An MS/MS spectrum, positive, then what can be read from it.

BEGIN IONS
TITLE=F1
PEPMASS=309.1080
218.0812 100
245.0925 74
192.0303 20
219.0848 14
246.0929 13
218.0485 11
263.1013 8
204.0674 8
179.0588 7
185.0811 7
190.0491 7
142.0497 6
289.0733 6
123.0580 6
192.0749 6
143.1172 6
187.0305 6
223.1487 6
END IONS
Ion formula probably C14H17N2O6+. RT 1.8 min.
Fragment ions: 245.0925 = C13H13N2O3+ (CH2O2 + H2O lost) | 218.0812 = C12H12NO3+ (C2H5NO3 lost) | 204.0674 = C11H10NO3+ | 192.0303 = C9H6NO4+ | 185.0811 = C9H13O4+ | 142.0497 = C6H8NO3+

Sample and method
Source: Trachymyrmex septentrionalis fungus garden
Mass spectrometer: maXis
Sample: material: fungus garden; extract: dichloromethane:methanol 2:1; method: C18 reversed phase, ESI positive, maXis Q-TOF
Title: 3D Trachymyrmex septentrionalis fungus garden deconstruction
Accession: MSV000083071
